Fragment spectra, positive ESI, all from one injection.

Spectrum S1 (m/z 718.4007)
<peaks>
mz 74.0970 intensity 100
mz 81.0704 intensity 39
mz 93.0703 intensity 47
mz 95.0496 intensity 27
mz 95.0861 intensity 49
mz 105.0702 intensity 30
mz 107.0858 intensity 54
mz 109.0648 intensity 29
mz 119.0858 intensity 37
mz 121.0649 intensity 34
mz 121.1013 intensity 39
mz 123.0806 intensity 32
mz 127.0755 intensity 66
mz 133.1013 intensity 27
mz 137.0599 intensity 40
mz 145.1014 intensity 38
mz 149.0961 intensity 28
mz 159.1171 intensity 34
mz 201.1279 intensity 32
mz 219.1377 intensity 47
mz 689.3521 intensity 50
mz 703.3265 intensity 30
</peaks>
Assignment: Fragments with one fitting formula: 149.0961 C10H13O+, 137.0599 C8H9O2+, 127.0755 C7H11O2+, 123.0806 C8H11O+, 121.0649 C8H9O+, 119.0858 C9H11+, 109.0648 C7H9O+, 107.0858 C8H11+, 105.0702 C8H9+, 95.0861 C7H11+, 95.0496 C6H7O+, 93.0703 C7H9+. RT = 5.9 min

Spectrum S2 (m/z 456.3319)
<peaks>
mz 57.0705 intensity 11 ann C4H9+
mz 67.0548 intensity 4 ann C5H7+
mz 74.0970 intensity 100
mz 75.1003 intensity 5
mz 81.0705 intensity 8 ann C6H9+
mz 93.0702 intensity 5 ann C7H9+
mz 95.0859 intensity 9 ann C7H11+
mz 105.0703 intensity 4 ann C8H9+
mz 107.0858 intensity 7 ann C8H11+
mz 109.1013 intensity 7 ann C8H13+
mz 119.0859 intensity 6 ann C9H11+
mz 121.1012 intensity 6
mz 133.1012 intensity 6
mz 135.1165 intensity 5
mz 138.0547 intensity 8
mz 147.1172 intensity 5
mz 159.1166 intensity 4
mz 395.3055 intensity 9
mz 441.3116 intensity 27
</peaks>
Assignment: Ion formula probably C25H46NO6+. Confidence 0.76. RT = 5.9 min

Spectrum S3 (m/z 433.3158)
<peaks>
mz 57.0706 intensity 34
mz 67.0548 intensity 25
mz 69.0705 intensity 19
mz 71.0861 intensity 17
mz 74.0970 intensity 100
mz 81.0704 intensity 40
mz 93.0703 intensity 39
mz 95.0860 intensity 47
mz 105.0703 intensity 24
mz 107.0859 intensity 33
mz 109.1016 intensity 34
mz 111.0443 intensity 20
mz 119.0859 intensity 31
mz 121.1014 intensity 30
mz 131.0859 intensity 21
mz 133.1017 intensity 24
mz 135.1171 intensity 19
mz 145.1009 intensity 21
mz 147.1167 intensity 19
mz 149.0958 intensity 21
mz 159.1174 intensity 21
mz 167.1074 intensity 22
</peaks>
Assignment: Fragments with one fitting formula: 149.0958 C10H13O+, 119.0859 C9H11+, 111.0443 C6H7O2+, 109.1016 C8H13+, 107.0859 C8H11+, 105.0703 C8H9+, 95.0860 C7H11+, 93.0703 C7H9+, 81.0704 C6H9+. RT = 6.0 min

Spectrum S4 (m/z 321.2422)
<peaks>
mz 69.0705 intensity 57 ann C5H9+
mz 81.0704 intensity 79 ann C6H9+
mz 93.0703 intensity 60 ann C7H9+
mz 95.0859 intensity 86 ann C7H11+
mz 105.0702 intensity 40 ann C8H9+
mz 107.0858 intensity 73 ann C8H11+
mz 109.1014 intensity 97 ann C8H13+
mz 119.0857 intensity 39 ann C9H11+
mz 121.1013 intensity 90
mz 123.1169 intensity 83
mz 131.0856 intensity 37
mz 133.1012 intensity 66
mz 147.1168 intensity 71
mz 149.0962 intensity 43 ann C10H13O+
mz 151.1118 intensity 48 ann C10H15O+
mz 159.1168 intensity 43
mz 161.1326 intensity 37 ann C12H17+
mz 173.1325 intensity 56 ann C13H17+
mz 255.2105 intensity 68 ann C19H27+ (loss of CH6O3)
mz 273.2210 intensity 44 ann C19H29O+ (loss of CH4O2)
mz 285.2211 intensity 63 ann C20H29O+ (loss of 2 H2O)
mz 303.2311 intensity 100
</peaks>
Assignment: C20H33O3+; most likely C20H32O3 as [M+H]+. No structure assigned. Class: Prenol lipids. Confidence 0.80. RT = 6.0 min

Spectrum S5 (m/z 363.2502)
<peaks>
mz 69.0704 intensity 3 ann C5H9+
mz 74.0971 intensity 19
mz 81.0705 intensity 5 ann C6H9+
mz 83.0497 intensity 3 ann C5H7O+
mz 93.0703 intensity 5 ann C7H9+
mz 95.0859 intensity 7 ann C7H11+
mz 105.0704 intensity 4 ann C8H9+
mz 107.0859 intensity 7 ann C8H11+
mz 109.1019 intensity 4 ann C8H13+
mz 119.0858 intensity 4 ann C9H11+
mz 121.1012 intensity 5
mz 123.0804 intensity 4 ann C8H11O+
mz 131.0856 intensity 3
mz 133.1009 intensity 4
mz 135.0807 intensity 4 ann C9H11O+
mz 135.1166 intensity 4
mz 145.1013 intensity 3
mz 147.1169 intensity 3
mz 149.0963 intensity 5 ann C10H13O+
mz 157.1009 intensity 3 ann C12H13+
mz 159.1168 intensity 4
mz 363.2506 intensity 100 ann precursor
</peaks>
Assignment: C20H36NaO4+; most likely C20H36O4 as [M+Na]+. No structure assigned. Confidence 0.93. RT = 5.9 min

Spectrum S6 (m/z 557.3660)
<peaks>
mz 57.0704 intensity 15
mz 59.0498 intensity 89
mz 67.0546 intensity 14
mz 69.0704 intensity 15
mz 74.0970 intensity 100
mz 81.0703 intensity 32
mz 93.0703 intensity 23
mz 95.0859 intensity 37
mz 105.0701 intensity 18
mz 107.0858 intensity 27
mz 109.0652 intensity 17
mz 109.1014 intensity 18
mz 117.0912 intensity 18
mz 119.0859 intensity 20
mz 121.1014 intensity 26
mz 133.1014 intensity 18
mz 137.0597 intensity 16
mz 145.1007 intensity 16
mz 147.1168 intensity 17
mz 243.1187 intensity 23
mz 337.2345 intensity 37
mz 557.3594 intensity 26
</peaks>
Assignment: Fragments with one fitting formula: 137.0597 C8H9O2+, 119.0859 C9H11+, 117.0912 C6H13O2+, 109.1014 C8H13+, 109.0652 C7H9O+, 107.0858 C8H11+, 105.0701 C8H9+, 95.0859 C7H11+, 93.0703 C7H9+, 81.0703 C6H9+, 69.0704 C5H9+, 67.0546 C5H7+, 57.0704 C4H9+. RT = 6.0 min

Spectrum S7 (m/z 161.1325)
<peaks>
mz 55.0549 intensity 9 ann C4H7+
mz 69.0706 intensity 17 ann C5H9+ (loss of C7H8)
mz 79.0548 intensity 9 ann C6H7+ (loss of C6H10)
mz 80.9456 intensity 41
mz 81.0704 intensity 19 ann C6H9+ (loss of C6H8)
mz 91.0547 intensity 13 ann C7H7+ (loss of C5H10)
mz 93.0704 intensity 18 ann C7H9+ (loss of C5H8)
mz 98.9560 intensity 11
mz 105.0702 intensity 55 ann C8H9+ (loss of C4H8)
mz 107.0858 intensity 43 ann C8H11+ (loss of C4H6)
mz 116.0709 intensity 10
mz 116.9663 intensity 33
mz 119.0857 intensity 81 ann C9H11+ (loss of C3H6)
mz 120.0891 intensity 9
mz 121.1013 intensity 15
mz 131.0493 intensity 14
mz 133.1012 intensity 32
mz 135.1171 intensity 10
mz 137.9869 intensity 8
mz 138.9857 intensity 9
mz 139.9821 intensity 100
mz 161.1325 intensity 96 ann precursor
</peaks>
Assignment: Composition C12H17+; not identified further. Confidence 0.93. RT = 5.9 min

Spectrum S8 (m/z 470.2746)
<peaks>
mz 67.0548 intensity 32 ann C5H7+
mz 69.0705 intensity 17 ann C5H9+
mz 74.0970 intensity 100
mz 79.0547 intensity 20 ann C6H7+
mz 81.0704 intensity 53 ann C6H9+
mz 93.0704 intensity 37 ann C7H9+
mz 95.0859 intensity 57 ann C7H11+
mz 105.0701 intensity 20 ann C8H9+
mz 107.0858 intensity 35 ann C8H11+
mz 109.1015 intensity 33 ann C8H13+
mz 119.0856 intensity 27 ann C9H11+
mz 121.1013 intensity 38
mz 123.1170 intensity 33
mz 133.1012 intensity 30
mz 135.1167 intensity 26
mz 147.1167 intensity 21
mz 149.0963 intensity 28 ann C10H13O+
mz 159.1168 intensity 25
mz 211.1485 intensity 18 ann C16H19+
mz 253.1948 intensity 41 ann C19H25+
mz 271.2064 intensity 22 ann C19H27O+
mz 317.2109 intensity 59 ann C20H29O3+
</peaks>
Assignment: Ion formula probably C24H40NO8+. Confidence 0.83. RT = 6.0 min

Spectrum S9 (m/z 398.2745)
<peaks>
mz 57.0706 intensity 6 ann C4H9+
mz 59.0498 intensity 28 ann C3H7O+
mz 69.0705 intensity 6 ann C5H9+
mz 73.0654 intensity 7 ann C4H9O+
mz 85.1017 intensity 52 ann C6H13+
mz 87.0445 intensity 18 ann C4H7O2+
mz 89.0602 intensity 62 ann C4H9O2+
mz 103.0393 intensity 100 ann C4H7O3+
mz 103.0756 intensity 25 ann C5H11O2+
mz 104.0427 intensity 4
mz 129.1275 intensity 10 ann C8H17O+
mz 131.0704 intensity 6 ann C6H11O3+
mz 133.0860 intensity 9
mz 147.0652 intensity 6 ann C6H11O4+
mz 147.1015 intensity 13 ann C7H15O3+
mz 173.1537 intensity 8 ann C10H21O2+
mz 177.1121 intensity 4 ann C8H17O4+
</peaks>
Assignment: Tentatively CCCCCCOCCOCCOCCOCCOCCOCC(=O)O or a related isomer (C18H36O8, [M+NH4]+). Confidence 0.50. RT = 6.0 min.
Structure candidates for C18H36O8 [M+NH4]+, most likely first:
CCCCCCOCCOCCOCCOCCOCCOCC(=O)O: 0.42
none of these: 0.58

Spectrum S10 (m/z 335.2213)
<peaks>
mz 69.0705 intensity 29 ann C5H9+
mz 81.0704 intensity 44 ann C6H9+
mz 93.0703 intensity 32 ann C7H9+
mz 95.0860 intensity 44 ann C7H11+
mz 103.0395 intensity 28 ann C4H7O3+
mz 105.0704 intensity 21 ann C8H9+
mz 107.0857 intensity 47 ann C8H11+
mz 109.1015 intensity 43 ann C8H13+
mz 119.0856 intensity 34 ann C9H11+
mz 121.1010 intensity 31
mz 123.1170 intensity 28
mz 133.1013 intensity 31
mz 145.1011 intensity 27
mz 147.1168 intensity 32
mz 159.1168 intensity 30
mz 173.1325 intensity 23 ann C13H17+
mz 189.1268 intensity 21 ann C13H17O+
mz 217.1720 intensity 29
mz 243.2103 intensity 25 ann C18H27+ (loss of C2H4O4)
mz 253.1947 intensity 29 ann C19H25+ (loss of CH6O4)
mz 271.2050 intensity 100 ann C19H27O+ (loss of CH2O2 + H2O)
mz 289.2163 intensity 29 ann C19H29O2+ (loss of CH2O2)
</peaks>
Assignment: C20H31O4+; most likely C20H30O4 as [M+H]+. No structure assigned. Confidence 0.79. RT = 5.9 min

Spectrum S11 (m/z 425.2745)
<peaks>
mz 57.0706 intensity 9 ann C4H9+
mz 59.0498 intensity 23 ann C3H7O+
mz 69.0705 intensity 8 ann C5H9+
mz 73.0654 intensity 8 ann C4H9O+
mz 74.0970 intensity 18
mz 85.1017 intensity 55 ann C6H13+
mz 87.0445 intensity 20 ann C4H7O2+
mz 89.0602 intensity 65 ann C4H9O2+
mz 103.0393 intensity 100 ann C4H7O3+
mz 103.0756 intensity 18 ann C5H11O2+
mz 104.0427 intensity 5
mz 129.1276 intensity 7 ann C8H17O+
mz 131.0705 intensity 4 ann C6H11O3+
mz 133.0860 intensity 10
mz 147.0651 intensity 4 ann C6H11O4+
mz 262.1799 intensity 22
mz 331.2503 intensity 18
</peaks>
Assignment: Ion formula probably C20H41O9+. Confidence 0.63. RT = 6.0 min.
Structure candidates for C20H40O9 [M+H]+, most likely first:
CCCCCCOCCOCCOCCOCCOCCOCCOCC(=O)O: 0.14
none of these: 0.86

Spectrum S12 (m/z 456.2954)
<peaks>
mz 74.0970 intensity 94
mz 81.0705 intensity 55 ann C6H9+
mz 93.0703 intensity 29 ann C7H9+
mz 95.0860 intensity 57 ann C7H11+
mz 107.0860 intensity 37 ann C8H11+
mz 109.1016 intensity 45 ann C8H13+
mz 119.0858 intensity 33 ann C9H11+
mz 121.1012 intensity 42
mz 123.1169 intensity 36
mz 133.1013 intensity 30
mz 135.1168 intensity 30
mz 147.0805 intensity 23 ann C10H11O+
mz 147.1170 intensity 45
mz 149.0961 intensity 58 ann C10H13O+
mz 159.1168 intensity 24
mz 161.1325 intensity 31 ann C12H17+
mz 171.1167 intensity 24 ann C13H15+
mz 175.1118 intensity 58 ann C12H15O+
mz 189.1272 intensity 34 ann C13H17O+
mz 267.2104 intensity 69
mz 285.2213 intensity 100
mz 403.2473 intensity 45 ann C24H35O5+ (loss of 2 H2O + NH3)
</peaks>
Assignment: Ion formula probably C24H42NO7+. Confidence 0.77. RT = 5.9 min

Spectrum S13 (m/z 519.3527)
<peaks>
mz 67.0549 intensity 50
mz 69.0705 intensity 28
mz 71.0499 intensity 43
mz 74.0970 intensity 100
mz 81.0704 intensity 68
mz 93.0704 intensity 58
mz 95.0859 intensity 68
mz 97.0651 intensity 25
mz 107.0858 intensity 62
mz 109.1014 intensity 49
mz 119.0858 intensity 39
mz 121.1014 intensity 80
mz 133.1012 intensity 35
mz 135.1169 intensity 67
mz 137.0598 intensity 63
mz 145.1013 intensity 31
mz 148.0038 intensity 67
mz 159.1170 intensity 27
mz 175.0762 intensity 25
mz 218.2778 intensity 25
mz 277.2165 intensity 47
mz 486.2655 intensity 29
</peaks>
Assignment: Fragments with one fitting formula: 137.0598 C8H9O2+, 119.0858 C9H11+, 109.1014 C8H13+, 107.0858 C8H11+, 97.0651 C6H9O+, 95.0859 C7H11+, 93.0704 C7H9+, 81.0704 C6H9+. RT = 5.9 min

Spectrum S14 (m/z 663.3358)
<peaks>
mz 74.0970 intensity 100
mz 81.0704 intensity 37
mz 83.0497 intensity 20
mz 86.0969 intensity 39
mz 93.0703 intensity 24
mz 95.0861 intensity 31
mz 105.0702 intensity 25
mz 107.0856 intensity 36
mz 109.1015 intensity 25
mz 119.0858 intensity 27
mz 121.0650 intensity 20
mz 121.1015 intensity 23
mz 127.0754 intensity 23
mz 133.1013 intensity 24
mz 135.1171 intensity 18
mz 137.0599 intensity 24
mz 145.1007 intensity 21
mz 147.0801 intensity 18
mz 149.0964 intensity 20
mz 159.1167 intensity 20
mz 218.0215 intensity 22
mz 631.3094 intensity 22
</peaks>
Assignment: Mass differences fit CH4O to 631.3094. Fragments with one fitting formula: 149.0964 C10H13O+, 147.0801 C10H11O+, 137.0599 C8H9O2+, 127.0754 C7H11O2+, 121.0650 C8H9O+, 119.0858 C9H11+, 109.1015 C8H13+, 107.0856 C8H11+, 105.0702 C8H9+, 93.0703 C7H9+, 86.0969 C5H12N+, 83.0497 C5H7O+, 81.0704 C6H9+. Often a marker: 86.0969 (leucine or isoleucine immonium); isomers are possible. RT = 6.0 min

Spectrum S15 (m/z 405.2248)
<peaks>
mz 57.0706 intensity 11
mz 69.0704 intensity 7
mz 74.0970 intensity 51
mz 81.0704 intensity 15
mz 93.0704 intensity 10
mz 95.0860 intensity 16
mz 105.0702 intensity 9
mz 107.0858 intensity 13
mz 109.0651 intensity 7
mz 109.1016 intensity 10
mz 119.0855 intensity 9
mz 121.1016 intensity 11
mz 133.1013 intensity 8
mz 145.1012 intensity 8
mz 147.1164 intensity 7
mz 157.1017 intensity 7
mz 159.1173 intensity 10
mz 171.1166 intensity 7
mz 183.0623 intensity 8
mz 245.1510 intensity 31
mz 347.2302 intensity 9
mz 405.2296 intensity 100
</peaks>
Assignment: Fragments with one fitting formula: 171.1166 C13H15+, 157.1017 C12H13+, 119.0855 C9H11+, 109.1016 C8H13+, 109.0651 C7H9O+, 107.0858 C8H11+, 105.0702 C8H9+, 95.0860 C7H11+, 93.0704 C7H9+, 81.0704 C6H9+, 69.0704 C5H9+. RT = 6.0 min

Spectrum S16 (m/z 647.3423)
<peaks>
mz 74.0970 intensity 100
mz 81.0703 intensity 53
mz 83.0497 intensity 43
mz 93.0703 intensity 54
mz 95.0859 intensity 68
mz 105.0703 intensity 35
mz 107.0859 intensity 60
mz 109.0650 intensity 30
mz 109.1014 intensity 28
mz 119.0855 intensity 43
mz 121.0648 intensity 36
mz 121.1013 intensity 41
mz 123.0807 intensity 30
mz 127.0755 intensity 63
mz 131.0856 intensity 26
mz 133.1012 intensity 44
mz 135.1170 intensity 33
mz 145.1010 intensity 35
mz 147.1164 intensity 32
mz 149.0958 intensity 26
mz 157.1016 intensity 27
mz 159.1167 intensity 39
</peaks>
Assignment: Fragments with one fitting formula: 157.1016 C12H13+, 149.0958 C10H13O+, 127.0755 C7H11O2+, 123.0807 C8H11O+, 121.0648 C8H9O+, 119.0855 C9H11+, 109.1014 C8H13+, 109.0650 C7H9O+, 107.0859 C8H11+, 105.0703 C8H9+, 95.0859 C7H11+, 93.0703 C7H9+, 83.0497 C5H7O+, 81.0703 C6H9+. RT = 6.0 min

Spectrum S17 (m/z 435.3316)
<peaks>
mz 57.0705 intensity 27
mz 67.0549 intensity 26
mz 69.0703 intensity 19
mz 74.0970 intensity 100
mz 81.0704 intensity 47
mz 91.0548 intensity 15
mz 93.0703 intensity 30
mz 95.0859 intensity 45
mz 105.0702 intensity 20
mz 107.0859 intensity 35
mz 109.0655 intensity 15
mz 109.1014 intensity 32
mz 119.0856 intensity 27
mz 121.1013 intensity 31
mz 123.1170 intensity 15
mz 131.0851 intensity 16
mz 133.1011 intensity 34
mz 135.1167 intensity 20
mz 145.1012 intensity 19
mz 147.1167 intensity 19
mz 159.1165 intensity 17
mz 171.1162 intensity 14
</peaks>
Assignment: Fragments with one fitting formula: 119.0856 C9H11+, 109.1014 C8H13+, 107.0859 C8H11+, 105.0702 C8H9+, 95.0859 C7H11+, 93.0703 C7H9+, 81.0704 C6H9+, 69.0703 C5H9+. RT = 5.9 min

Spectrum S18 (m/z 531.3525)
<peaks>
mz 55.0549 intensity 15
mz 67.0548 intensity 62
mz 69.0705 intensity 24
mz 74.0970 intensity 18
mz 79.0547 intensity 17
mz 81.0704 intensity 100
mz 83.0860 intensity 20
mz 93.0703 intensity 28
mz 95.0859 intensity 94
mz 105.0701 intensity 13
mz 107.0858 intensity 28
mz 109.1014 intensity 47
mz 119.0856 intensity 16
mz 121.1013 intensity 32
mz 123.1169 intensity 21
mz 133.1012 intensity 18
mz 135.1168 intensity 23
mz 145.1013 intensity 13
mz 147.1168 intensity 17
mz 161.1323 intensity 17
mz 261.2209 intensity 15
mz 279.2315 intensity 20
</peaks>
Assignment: Fragments with one fitting formula: 161.1323 C12H17+, 119.0856 C9H11+, 109.1014 C8H13+, 107.0858 C8H11+, 105.0701 C8H9+, 95.0859 C7H11+, 93.0703 C7H9+, 83.0860 C6H11+, 81.0704 C6H9+, 79.0547 C6H7+. RT = 6.0 min

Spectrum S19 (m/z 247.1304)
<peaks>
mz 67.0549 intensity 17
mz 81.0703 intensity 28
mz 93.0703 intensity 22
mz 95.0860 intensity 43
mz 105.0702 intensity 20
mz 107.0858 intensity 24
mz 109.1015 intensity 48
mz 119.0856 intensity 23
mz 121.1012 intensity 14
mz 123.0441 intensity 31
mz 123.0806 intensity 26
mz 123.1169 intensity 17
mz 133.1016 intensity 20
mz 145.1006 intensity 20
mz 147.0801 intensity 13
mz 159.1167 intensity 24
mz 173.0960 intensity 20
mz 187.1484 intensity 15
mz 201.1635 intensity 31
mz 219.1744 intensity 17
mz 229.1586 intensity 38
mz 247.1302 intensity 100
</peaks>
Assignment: Fragments with one fitting formula: 123.0806 C8H11O+, 123.0441 C7H7O2+, 119.0856 C9H11+, 109.1015 C8H13+, 107.0858 C8H11+, 105.0702 C8H9+, 95.0860 C7H11+, 93.0703 C7H9+, 81.0703 C6H9+. RT = 5.9 min

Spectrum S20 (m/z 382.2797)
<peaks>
mz 57.0705 intensity 13 ann C4H9+
mz 67.0548 intensity 22 ann C5H7+
mz 69.0704 intensity 10 ann C5H9+
mz 74.0970 intensity 100
mz 79.0546 intensity 7 ann C6H7+
mz 81.0704 intensity 31 ann C6H9+
mz 85.1016 intensity 8 ann C6H13+
mz 89.0602 intensity 8 ann C4H9O2+
mz 93.0704 intensity 13 ann C7H9+
mz 95.0859 intensity 30 ann C7H11+
mz 103.0394 intensity 15 ann C4H7O3+
mz 103.0758 intensity 12 ann C5H11O2+
mz 105.0701 intensity 7 ann C8H9+
mz 107.0858 intensity 14 ann C8H11+
mz 109.1014 intensity 13 ann C8H13+
mz 119.0860 intensity 8 ann C9H11+
mz 121.1013 intensity 12
mz 123.1170 intensity 7
mz 133.1014 intensity 7
mz 135.1168 intensity 8
mz 145.1011 intensity 8
mz 147.1169 intensity 8
</peaks>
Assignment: Ion formula probably C18H40NO7+. The call may need more than this one scan. Confidence 0.63. RT = 5.9 min

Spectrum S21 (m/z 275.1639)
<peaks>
mz 69.0705 intensity 7 ann C5H9+
mz 81.0704 intensity 10 ann C6H9+
mz 93.0702 intensity 9 ann C7H9+
mz 95.0858 intensity 15 ann C7H11+
mz 97.0652 intensity 15 ann C6H9O+
mz 107.0493 intensity 22 ann C7H7O+
mz 107.0858 intensity 8 ann C8H11+
mz 109.0650 intensity 12 ann C7H9O+
mz 109.1015 intensity 18 ann C8H13+
mz 121.0650 intensity 9 ann C8H9O+
mz 121.1012 intensity 11
mz 133.0648 intensity 22 ann C9H9O+
mz 145.1010 intensity 6
mz 147.0804 intensity 53 ann C10H11O+
mz 159.0803 intensity 19 ann C11H11O+
mz 161.0962 intensity 8 ann C11H13O+
mz 171.1166 intensity 7 ann C13H15+
mz 173.0960 intensity 33 ann C12H13O+
mz 211.1480 intensity 7 ann C16H19+ (loss of CH2O2 + H2O)
mz 229.1585 intensity 47 ann C16H21O+ (loss of CH2O2)
mz 230.1619 intensity 8
mz 275.1638 intensity 100 ann precursor
</peaks>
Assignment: Tentatively Podocarpic acid, CC1(C(=O)O)CCCC2(C)c3cc(O)ccc3CCC12 or a related isomer (C17H22O3, [M+H]+). Confidence 0.51. RT = 6.0 min.
Structure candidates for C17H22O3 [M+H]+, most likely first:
Podocarpic acid, CC1(C(=O)O)CCCC2(C)c3cc(O)ccc3CCC12: 0.33
13-Hydroxy-8,11,13-podocarpatrien-18-oic acid, CC1(C(=O)O)CCCC2(C)c3ccc(O)cc3CCC12: 0.16
none of these: 0.51

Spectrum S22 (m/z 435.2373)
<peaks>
mz 57.0705 intensity 16 ann C4H9+
mz 74.0970 intensity 100
mz 81.0704 intensity 26 ann C6H9+
mz 93.0704 intensity 22 ann C7H9+
mz 95.0860 intensity 30 ann C7H11+
mz 107.0494 intensity 23 ann C7H7O+
mz 107.0857 intensity 21 ann C8H11+
mz 109.1013 intensity 29 ann C8H13+
mz 121.1012 intensity 23
mz 131.0859 intensity 19
mz 133.1012 intensity 20
mz 135.1169 intensity 16
mz 147.0804 intensity 26 ann C10H11O+
mz 147.1167 intensity 17
mz 149.0961 intensity 58 ann C10H13O+
mz 159.1169 intensity 18
mz 173.1322 intensity 16 ann C13H17+
mz 185.1327 intensity 25 ann C14H17+
mz 189.1271 intensity 16 ann C13H17O+
mz 229.1580 intensity 16 ann C16H21O+
mz 271.2056 intensity 38 ann C19H27O+
mz 317.2108 intensity 44 ann C20H29O3+
</peaks>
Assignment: Ion formula probably C24H35O7+. Confidence 0.60. RT = 6.0 min

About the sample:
Source given for the study: environmental samples
Instrument: Q Exactive HF
Preparation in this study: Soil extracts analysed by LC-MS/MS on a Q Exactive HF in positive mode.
Material: forest soil
Setting: forest
Method: positive mode LC-MS/MS, Q Exactive HF
Project: Tuebingen Forest Soil Meta-Metabolome
